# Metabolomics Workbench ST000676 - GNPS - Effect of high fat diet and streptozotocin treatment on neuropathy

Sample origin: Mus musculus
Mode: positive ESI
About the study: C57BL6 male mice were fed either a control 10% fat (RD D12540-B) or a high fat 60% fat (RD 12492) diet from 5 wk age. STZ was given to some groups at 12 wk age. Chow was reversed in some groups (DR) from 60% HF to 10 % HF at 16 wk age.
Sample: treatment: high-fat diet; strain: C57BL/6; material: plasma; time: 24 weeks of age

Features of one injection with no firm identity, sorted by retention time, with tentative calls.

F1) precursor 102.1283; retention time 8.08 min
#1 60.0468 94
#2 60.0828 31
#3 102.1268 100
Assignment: Ion formula probably C6H16N+. Some main peaks are unassigned, so the spectrum may be mixed.

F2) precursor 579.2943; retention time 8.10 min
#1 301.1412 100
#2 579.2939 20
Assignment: Ion formula probably C32H44NaO8+. This scan alone may not settle the call.

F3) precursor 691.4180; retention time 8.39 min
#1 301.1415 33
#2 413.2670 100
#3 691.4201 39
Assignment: Composition C40H60NaO8+; not identified further. This scan alone may not settle the call.

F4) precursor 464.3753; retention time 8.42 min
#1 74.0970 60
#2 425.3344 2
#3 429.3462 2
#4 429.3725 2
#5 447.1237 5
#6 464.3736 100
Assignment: Ion formula probably C28H50NO4+. Likely class: Steroids and steroid derivatives.

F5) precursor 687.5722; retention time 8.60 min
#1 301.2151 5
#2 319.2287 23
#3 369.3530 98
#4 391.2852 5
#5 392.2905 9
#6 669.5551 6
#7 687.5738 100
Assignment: C47H75O3+; most likely C47H74O3 as [M+H]+. No structure assigned. Likely class: Steroids and steroid derivatives. This scan alone may not settle the call.

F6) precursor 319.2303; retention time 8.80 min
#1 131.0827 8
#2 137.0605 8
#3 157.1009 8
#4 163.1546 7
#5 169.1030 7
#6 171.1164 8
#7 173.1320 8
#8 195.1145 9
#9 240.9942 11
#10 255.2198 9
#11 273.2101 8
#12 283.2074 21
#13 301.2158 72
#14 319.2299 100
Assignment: Precursor loses 2 H2O to 283.2074. Small ions: 163.1546 C6H19N4O+.

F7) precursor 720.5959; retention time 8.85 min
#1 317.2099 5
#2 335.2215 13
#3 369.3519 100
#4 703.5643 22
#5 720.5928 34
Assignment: Assigned ions: 703.5643 C47H75O4+, 369.3519 C27H45+, 335.2215 C20H31O4+, 317.2099 C20H29O3+. Tentatively CCCCCC(O)C=CC1C(=O)C=CC1CC=CCCCC(=O)OC1CCC2(C)C(=CCC3C2CCC2(C)C(C(C)CCCC(C)C)CCC32)C1 (C47H74O4, [M+NH4]+). Likely class: Steroids and steroid derivatives.
Chance of each structure for C47H74O4 [M+NH4]+: CCCCCC(O)C=CC1C(=O)C=CC1CC=CCCCC(=O)OC1CCC2(C)C(=CCC3C2CCC2(C)C(C(C)CCCC(C)C)CCC32)C1 62%; none of these 38%

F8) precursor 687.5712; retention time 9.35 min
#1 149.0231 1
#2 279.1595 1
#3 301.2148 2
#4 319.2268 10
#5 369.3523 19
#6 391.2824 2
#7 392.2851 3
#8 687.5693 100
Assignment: C47H75O3+; most likely C47H74O3 as [M+H]+. No structure assigned. Likely class: Steroids and steroid derivatives. This scan alone may not settle the call.

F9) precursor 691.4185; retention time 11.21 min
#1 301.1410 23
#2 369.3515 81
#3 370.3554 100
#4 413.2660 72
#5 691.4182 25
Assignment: Assigned ions: 369.3515 C27H45+, 301.1410 C16H22NaO4+. Ion formula probably C40H60NaO8+.

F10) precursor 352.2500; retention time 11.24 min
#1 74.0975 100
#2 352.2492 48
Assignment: Composition C20H34NO4+; not identified further. This scan alone may not settle the call.

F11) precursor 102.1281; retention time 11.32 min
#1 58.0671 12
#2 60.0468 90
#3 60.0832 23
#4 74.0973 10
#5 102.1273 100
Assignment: Ion formula probably C6H16N+. Some main peaks are unassigned, so the spectrum may be mixed.

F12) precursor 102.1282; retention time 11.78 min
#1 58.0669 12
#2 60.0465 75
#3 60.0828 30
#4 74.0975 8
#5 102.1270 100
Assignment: Ion formula probably C6H16N+.
